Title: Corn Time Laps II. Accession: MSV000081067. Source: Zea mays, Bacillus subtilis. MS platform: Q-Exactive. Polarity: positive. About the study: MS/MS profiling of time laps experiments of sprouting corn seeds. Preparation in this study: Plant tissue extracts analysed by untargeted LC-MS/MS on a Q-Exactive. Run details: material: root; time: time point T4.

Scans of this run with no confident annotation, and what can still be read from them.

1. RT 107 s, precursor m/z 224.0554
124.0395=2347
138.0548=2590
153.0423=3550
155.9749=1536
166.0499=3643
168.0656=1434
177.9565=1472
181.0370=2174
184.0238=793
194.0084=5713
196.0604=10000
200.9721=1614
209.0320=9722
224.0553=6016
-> Likely formula C10H9NO5 ([M+H]+, ion C10H10NO5+). (p = 0.80).
Peak formulas, by exact mass: 124.0395: C6H6NO2+ | 138.0548: C7H8NO2+ | 153.0423: C7H7NO3+• | 166.0499: C8H8NO3+ | 168.0656: C8H10NO3+ | 181.0370: C8H7NO4+• | 184.0238: C7H6NO5+ | 196.0604: C9H10NO4+ | 209.0320: C9H7NO5+• | 224.0553: C10H10NO5+ (precursor)

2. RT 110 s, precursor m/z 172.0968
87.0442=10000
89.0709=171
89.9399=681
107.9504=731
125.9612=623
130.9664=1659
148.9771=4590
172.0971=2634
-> Ion formula C8H14NO3+; adduct and structure open. This scan alone may not settle the call. (p = 0.97).
Peak formulas, by exact mass: 87.0442: C4H7O2+ | 172.0971: C8H14NO3+ (precursor)

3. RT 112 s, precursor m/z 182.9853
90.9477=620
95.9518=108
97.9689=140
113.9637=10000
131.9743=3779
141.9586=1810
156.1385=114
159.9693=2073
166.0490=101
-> Likely inorganic or metal-containing ion. (p = 0.80)

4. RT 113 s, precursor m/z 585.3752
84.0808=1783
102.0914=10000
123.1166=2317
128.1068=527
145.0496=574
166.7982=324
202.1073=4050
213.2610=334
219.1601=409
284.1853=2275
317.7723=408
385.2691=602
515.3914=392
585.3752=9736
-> Best ion formula, uncertain: C30H53N2O9+. (p = 0.69).
Chance of each structure for C30H52N2O9 [M+H]+: 0.10 CC1(C)CC(OC(=O)CCC(=O)OC2CC(C)(C)N(CCOC(=O)CCC(=O)O)C(C)(C)C2)CC(C)(C)N1CCO (in silico) | 0.90 not listed
Peak formulas, by exact mass: 84.0808: C5H10N+ | 102.0914: C5H12NO+ | 123.1166: C9H15+ | 128.1068: C7H14NO+ | 145.0496: C6H9O4+ | 202.1073: C9H16NO4+ | 219.1601: C11H23O4+ | 284.1853: C15H26NO4+ | 385.2691: C20H37N2O5+ | 585.3752: C30H53N2O9+ (precursor)

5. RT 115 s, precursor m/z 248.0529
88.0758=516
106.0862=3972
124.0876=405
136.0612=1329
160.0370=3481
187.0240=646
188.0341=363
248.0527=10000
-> Ion formula C10H11NNaO5+; adduct and structure open. Another ion of the same compound would help confirm this.

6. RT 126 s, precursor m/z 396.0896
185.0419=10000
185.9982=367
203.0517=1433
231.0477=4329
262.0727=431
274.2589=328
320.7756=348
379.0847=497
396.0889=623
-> [M+Na]+ of C15H19NO10; probably DIMBOA + O-Hex, COc1ccc2c(c1)OC(OC1OC(CO)C(O)C(O)C1O)C(=O)N2O or a near isomer. (p = 0.84).
Chance of each structure for C15H19NO10 [M+Na]+: 0.84 DIMBOA + O-Hex, COc1ccc2c(c1)OC(OC1OC(CO)C(O)C(O)C1O)C(=O)N2O | 0.16 not listed
Peak formulas, by exact mass: 185.0419: C6H10NaO5+ | 203.0517: C6H12NaO6+ | 231.0477: C7H12NaO7+ | 262.0727: C13H12NO5+ | 396.0889: C15H19NNaO10+ (precursor)

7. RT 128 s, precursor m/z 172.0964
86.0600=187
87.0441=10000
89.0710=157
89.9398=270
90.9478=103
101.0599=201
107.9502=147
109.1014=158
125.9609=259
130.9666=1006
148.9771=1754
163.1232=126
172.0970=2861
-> Ion formula C8H14NO3+; adduct and structure open. This scan alone may not settle the call. (p = 0.97).
Peak formulas, by exact mass: 87.0441: C4H7O2+ | 172.0970: C8H14NO3+ (precursor)

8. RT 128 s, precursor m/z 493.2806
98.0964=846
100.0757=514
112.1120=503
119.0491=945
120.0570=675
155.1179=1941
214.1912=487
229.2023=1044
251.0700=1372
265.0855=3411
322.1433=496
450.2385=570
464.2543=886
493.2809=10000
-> [M+H]+ of C28H36N4O4; a weak lead is O=C1C2c3cc(ccc3OC2c2ccc(O)cc2)C2CC(O)=NCCCN1CCCCNCCCN2 or something close to it. Class: 2-arylbenzofuran flavonoids. (p = 0.52).
Chance of each structure for C28H36N4O4 [M+H]+: 0.35 O=C1C2c3cc(ccc3OC2c2ccc(O)cc2)C2CC(O)=NCCCN1CCCCNCCCN2 | 0.12 O=C1CC2NCCCNCCCCN(CCCN1)C(=O)C=Cc1ccc(O)c(c1)Oc1ccc2cc1 | 0.11 O=C1CC2NCCCNCCCCN(CCCN1)C(=O)C1c3c(cccc32)OC1c1ccc(O)cc1 | 0.06 O=C1CC2NCCCCNCCCN(CCCN1)C(=O)C1c3cc2ccc3OC1c1ccc(O)cc1 | 0.36 not listed
Peak formulas, by exact mass: 98.0964: C6H12N+ | 100.0757: C5H10NO+ | 112.1120: C7H14N+ | 119.0491: C8H7O+ | 120.0570: C8H8O+• | 155.1179: C8H15N2O+ | 214.1912: C11H24N3O+ | 229.2023: C11H25N4O+ | 251.0700: C16H11O3+ | 265.0855: C17H13O3+ | 322.1433: C20H20NO3+ | 450.2385: C26H32N3O4+ | 464.2543: C27H34N3O4+ | 493.2809: C28H37N4O4+ (precursor)

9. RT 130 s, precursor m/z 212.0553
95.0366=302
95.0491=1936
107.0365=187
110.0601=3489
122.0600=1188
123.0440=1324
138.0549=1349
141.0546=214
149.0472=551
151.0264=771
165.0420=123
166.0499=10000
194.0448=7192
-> [M+H]+ of C9H9NO5, probably DIMBOA, COc1ccc2c(c1)OC(O)C(=O)N2O. Class: Benzoxazines. (p = 0.80).
Chance of each structure for C9H9NO5 [M+H]+: 0.80 DIMBOA, COc1ccc2c(c1)OC(O)C(=O)N2O | 0.20 not listed
Peak formulas, by exact mass: 95.0491: C6H7O+ | 110.0601: C6H8NO+ | 122.0600: C7H8NO+ | 123.0440: C7H7O2+ | 138.0549: C7H8NO2+ | 166.0499: C8H8NO3+ | 194.0448: C9H8NO4+

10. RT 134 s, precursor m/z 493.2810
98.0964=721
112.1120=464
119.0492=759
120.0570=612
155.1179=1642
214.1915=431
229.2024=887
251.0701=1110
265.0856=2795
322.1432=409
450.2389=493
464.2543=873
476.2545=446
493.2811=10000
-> [M+H]+ of C28H36N4O4; a weak lead is O=C1C2c3cc(ccc3OC2c2ccc(O)cc2)C2CC(O)=NCCCN1CCCCNCCCN2 or something close to it. Class: 2-arylbenzofuran flavonoids. (p = 0.52).
Chance of each structure for C28H36N4O4 [M+H]+: 0.35 O=C1C2c3cc(ccc3OC2c2ccc(O)cc2)C2CC(O)=NCCCN1CCCCNCCCN2 | 0.12 O=C1CC2NCCCNCCCCN(CCCN1)C(=O)C=Cc1ccc(O)c(c1)Oc1ccc2cc1 | 0.11 O=C1CC2NCCCNCCCCN(CCCN1)C(=O)C1c3c(cccc32)OC1c1ccc(O)cc1 | 0.06 O=C1CC2NCCCCNCCCN(CCCN1)C(=O)C1c3cc2ccc3OC1c1ccc(O)cc1 | 0.36 not listed
Peak formulas, by exact mass: 98.0964: C6H12N+ | 112.1120: C7H14N+ | 119.0492: C8H7O+ | 120.0570: C8H8O+• | 155.1179: C8H15N2O+ | 214.1915: C11H24N3O+ | 229.2024: C11H25N4O+ | 251.0701: C16H11O3+ | 265.0856: C17H13O3+ | 322.1432: C20H20NO3+ | 450.2389: C26H32N3O4+ | 464.2543: C27H34N3O4+ | 476.2545: C28H34N3O4+ | 493.2811: C28H37N4O4+ (precursor)

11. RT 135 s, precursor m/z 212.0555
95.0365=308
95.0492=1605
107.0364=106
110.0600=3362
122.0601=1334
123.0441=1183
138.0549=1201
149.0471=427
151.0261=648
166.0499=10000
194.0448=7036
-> [M+H]+ of C9H9NO5, probably DIMBOA, COc1ccc2c(c1)OC(O)C(=O)N2O. Class: Benzoxazines. (p = 0.80).
Chance of each structure for C9H9NO5 [M+H]+: 0.80 DIMBOA, COc1ccc2c(c1)OC(O)C(=O)N2O | 0.20 not listed
Peak formulas, by exact mass: 95.0492: C6H7O+ | 110.0600: C6H8NO+ | 122.0601: C7H8NO+ | 123.0441: C7H7O2+ | 138.0549: C7H8NO2+ | 166.0499: C8H8NO3+ | 194.0448: C9H8NO4+

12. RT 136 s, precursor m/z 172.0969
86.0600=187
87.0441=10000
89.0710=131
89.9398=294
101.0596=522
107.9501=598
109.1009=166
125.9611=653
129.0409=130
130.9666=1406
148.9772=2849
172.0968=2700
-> Ion formula C8H14NO3+; adduct and structure open. This scan alone may not settle the call. (p = 0.97).
Peak formulas, by exact mass: 87.0441: C4H7O2+ | 101.0596: C5H9O2+ | 172.0968: C8H14NO3+ (precursor)

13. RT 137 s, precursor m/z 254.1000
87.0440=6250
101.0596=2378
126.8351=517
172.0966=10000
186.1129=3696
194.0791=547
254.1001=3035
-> [M+Na]+ of C10H17NO5; best candidate, uncertain: 2-[acetyl(2-acetyloxyethyl)amino]ethyl acetate, CC(=O)OCCN(CCOC(C)=O)C(C)=O. (p = 0.65).
Chance of each structure for C10H17NO5 [M+Na]+: 0.65 2-[acetyl(2-acetyloxyethyl)amino]ethyl acetate, CC(=O)OCCN(CCOC(C)=O)C(C)=O | 0.35 not listed
Peak formulas, by exact mass: 87.0440: C4H7O2+ | 101.0596: C5H9O2+ | 172.0966: C8H14NO3+ | 186.1129: C9H16NO3+ | 194.0791: C8H13NNaO3+ | 254.1001: C10H17NNaO5+ (precursor)

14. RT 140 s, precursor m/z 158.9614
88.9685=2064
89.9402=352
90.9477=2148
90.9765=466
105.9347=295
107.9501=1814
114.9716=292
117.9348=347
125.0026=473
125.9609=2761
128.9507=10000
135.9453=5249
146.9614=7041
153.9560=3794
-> Likely inorganic or metal-containing ion. (p = 0.80)

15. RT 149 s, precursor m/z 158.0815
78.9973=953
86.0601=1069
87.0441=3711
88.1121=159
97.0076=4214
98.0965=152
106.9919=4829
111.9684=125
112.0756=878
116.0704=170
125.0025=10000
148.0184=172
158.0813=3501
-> Best ion formula, uncertain: C7H12NO3+. Much of the strong signal is not assigned to this ion.
